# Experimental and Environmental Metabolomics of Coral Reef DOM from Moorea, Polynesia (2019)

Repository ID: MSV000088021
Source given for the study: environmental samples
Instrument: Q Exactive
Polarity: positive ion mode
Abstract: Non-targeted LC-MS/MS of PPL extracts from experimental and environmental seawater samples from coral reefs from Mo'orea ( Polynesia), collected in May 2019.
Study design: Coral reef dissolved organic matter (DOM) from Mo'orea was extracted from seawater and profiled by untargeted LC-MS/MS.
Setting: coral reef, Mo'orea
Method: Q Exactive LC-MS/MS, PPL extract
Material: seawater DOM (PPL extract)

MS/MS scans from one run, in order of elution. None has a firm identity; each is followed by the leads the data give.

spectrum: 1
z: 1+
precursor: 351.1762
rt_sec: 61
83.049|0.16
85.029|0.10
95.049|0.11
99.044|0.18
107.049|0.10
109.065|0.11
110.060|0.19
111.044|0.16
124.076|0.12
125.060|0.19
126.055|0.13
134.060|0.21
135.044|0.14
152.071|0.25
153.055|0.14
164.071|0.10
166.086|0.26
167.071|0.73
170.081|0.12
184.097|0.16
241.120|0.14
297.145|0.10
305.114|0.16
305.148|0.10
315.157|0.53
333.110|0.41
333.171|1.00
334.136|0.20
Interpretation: Tentative composition C14H27N2O8+. Another ion of the same compound would help confirm this. (p = 0.55).
Peak assignments: 297.145 C14H21N2O5+; 184.097 C9H14NO3+; 170.081 C8H12NO3+; 167.071 C9H11O3+; 166.086 C9H12NO2+; 164.071 C9H10NO2+; 153.055 C8H9O3+; 152.071 C8H10NO2+; 135.044 C8H7O2+; 134.060 C8H8NO+; 126.055 C6H8NO2+; 125.060 C7H9O2+; 124.076 C7H10NO+; 111.044 C6H7O2+; 110.060 C6H8NO+; 109.065 C7H9O+; 107.049 C7H7O+; 99.044 C5H7O2+; 95.049 C6H7O+; 85.029 C4H5O2+; 83.049 C5H7O+

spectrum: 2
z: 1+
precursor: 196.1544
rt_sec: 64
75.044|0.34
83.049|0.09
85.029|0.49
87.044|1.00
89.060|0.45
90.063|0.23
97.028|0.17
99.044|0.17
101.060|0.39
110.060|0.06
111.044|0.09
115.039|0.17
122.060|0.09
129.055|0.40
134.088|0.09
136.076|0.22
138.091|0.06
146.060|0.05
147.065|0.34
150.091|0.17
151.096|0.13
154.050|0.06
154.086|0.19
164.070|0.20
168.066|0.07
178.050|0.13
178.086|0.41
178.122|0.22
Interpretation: Tentative composition C8H22NO4+. (p = 0.53).
Peak assignments: 151.096 C6H15O4+; 101.060 C5H9O2+; 99.044 C5H7O2+; 89.060 C4H9O2+; 87.044 C4H7O2+; 85.029 C4H5O2+; 83.049 C5H7O+; 75.044 C3H7O2+

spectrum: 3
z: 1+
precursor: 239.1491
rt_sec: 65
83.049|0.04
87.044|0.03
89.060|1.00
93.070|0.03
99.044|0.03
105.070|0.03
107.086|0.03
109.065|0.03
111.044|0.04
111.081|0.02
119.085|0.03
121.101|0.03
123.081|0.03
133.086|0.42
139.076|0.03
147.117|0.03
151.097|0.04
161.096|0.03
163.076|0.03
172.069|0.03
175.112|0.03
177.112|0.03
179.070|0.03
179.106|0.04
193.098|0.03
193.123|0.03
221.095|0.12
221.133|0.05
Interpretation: [M+H]+ of C10H22O6, probably pentaethylene glycol, OCCOCCOCCOCCOCCO. (p = 0.80).
Peak assignments: 133.086 C6H13O3+; 89.060 C4H9O2+
Candidates for C10H22O6 [M+H]+, with the chance of each: pentaethylene glycol, OCCOCCOCCOCCOCCO 0.80; none of these 0.20

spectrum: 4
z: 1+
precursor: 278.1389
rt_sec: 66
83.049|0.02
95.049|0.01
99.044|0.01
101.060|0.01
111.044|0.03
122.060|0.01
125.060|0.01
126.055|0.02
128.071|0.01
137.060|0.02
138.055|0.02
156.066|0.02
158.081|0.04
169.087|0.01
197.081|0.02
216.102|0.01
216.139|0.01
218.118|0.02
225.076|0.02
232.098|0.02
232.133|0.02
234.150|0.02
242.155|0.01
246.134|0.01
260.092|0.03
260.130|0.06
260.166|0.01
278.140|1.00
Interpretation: Ion formula C15H20NO4+; adduct and structure open. (p = 0.97).
Peak assignments: 278.140 C15H20NO4+ (precursor); 234.150 C14H20NO2+; 232.133 C14H18NO2+; 232.098 C13H14NO3+; 218.118 C13H16NO2+; 216.139 C14H18NO+; 216.102 C13H14NO2+; 197.081 C10H13O4+; 169.087 C9H13O3+; 158.081 C7H12NO3+; 156.066 C7H10NO3+; 138.055 C7H8NO2+; 137.060 C8H9O2+; 128.071 C6H10NO2+; 126.055 C6H8NO2+; 125.060 C7H9O2+; 122.060 C7H8NO+; 111.044 C6H7O2+; 101.060 C5H9O2+; 99.044 C5H7O2+; 95.049 C6H7O+; 83.049 C5H7O+

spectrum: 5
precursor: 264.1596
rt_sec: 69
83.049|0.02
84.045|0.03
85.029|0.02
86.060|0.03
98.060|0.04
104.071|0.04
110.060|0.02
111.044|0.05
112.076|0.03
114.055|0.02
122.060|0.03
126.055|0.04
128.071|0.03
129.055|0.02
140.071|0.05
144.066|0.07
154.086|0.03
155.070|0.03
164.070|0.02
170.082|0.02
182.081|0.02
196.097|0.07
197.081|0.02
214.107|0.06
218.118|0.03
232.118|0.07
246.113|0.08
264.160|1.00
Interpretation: Likely formula C15H21NO3 ([M+H]+, ion C15H22NO3+). (p = 0.73).
Peak assignments: 264.160 C15H22NO3+ (precursor); 218.118 C13H16NO2+; 196.097 C10H14NO3+; 182.081 C9H12NO3+; 170.082 C8H12NO3+; 164.070 C9H10NO2+; 155.070 C8H11O3+; 154.086 C8H12NO2+; 144.066 C6H10NO3+; 140.071 C7H10NO2+; 129.055 C6H9O3+; 128.071 C6H10NO2+; 126.055 C6H8NO2+; 122.060 C7H8NO+; 114.055 C5H8NO2+; 112.076 C6H10NO+; 111.044 C6H7O2+; 110.060 C6H8NO+; 104.071 C4H10NO2+; 98.060 C5H8NO+; 86.060 C4H8NO+; 85.029 C4H5O2+; 84.045 C4H6NO+; 83.049 C5H7O+
Candidates for C15H21NO3 [M+H]+, with the chance of each: CC(C)=CCCC(C)C1=C(N)C(O)=C(C)C(=O)C1=O 0.18; none of these 0.82

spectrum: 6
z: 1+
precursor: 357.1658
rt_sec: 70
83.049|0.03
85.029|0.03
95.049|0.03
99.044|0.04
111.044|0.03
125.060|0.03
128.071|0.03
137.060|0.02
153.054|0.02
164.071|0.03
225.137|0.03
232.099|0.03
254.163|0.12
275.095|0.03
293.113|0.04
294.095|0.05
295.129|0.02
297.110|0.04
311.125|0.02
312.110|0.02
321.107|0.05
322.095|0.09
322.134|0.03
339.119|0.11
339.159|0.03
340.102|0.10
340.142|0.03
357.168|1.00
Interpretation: Fragments with one fitting formula: 128.071 C6H10NO2+, 125.060 C7H9O2+, 111.044 C6H7O2+, 99.044 C5H7O2+, 95.049 C6H7O+, 85.029 C4H5O2+, 83.049 C5H7O+.

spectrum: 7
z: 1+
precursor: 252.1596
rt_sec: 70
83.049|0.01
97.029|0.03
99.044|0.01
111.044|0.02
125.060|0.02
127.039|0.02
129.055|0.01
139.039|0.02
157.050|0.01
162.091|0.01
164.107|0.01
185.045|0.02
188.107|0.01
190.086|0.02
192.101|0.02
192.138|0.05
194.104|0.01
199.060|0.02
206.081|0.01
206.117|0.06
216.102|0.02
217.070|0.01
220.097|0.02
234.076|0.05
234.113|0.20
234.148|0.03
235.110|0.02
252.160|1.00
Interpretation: Tentative composition C14H22NO3+.

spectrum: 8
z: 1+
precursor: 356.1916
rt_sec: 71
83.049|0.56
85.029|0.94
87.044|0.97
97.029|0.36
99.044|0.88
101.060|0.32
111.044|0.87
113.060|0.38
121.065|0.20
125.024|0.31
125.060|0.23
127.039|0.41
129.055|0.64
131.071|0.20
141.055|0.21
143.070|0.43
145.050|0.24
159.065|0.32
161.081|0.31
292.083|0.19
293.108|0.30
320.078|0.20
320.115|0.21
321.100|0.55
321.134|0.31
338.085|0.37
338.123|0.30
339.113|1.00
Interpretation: Likely formula C14H26O9 ([M+NH4]+, ion C14H30NO9+). (p = 0.91).
Peak assignments: 161.081 C7H13O4+; 159.065 C7H11O4+; 145.050 C6H9O4+; 143.070 C7H11O3+; 141.055 C7H9O3+; 131.071 C6H11O3+; 129.055 C6H9O3+; 127.039 C6H7O3+; 125.060 C7H9O2+; 125.024 C6H5O3+; 121.065 C8H9O+; 113.060 C6H9O2+; 111.044 C6H7O2+; 101.060 C5H9O2+; 99.044 C5H7O2+; 97.029 C5H5O2+; 87.044 C4H7O2+; 85.029 C4H5O2+; 83.049 C5H7O+
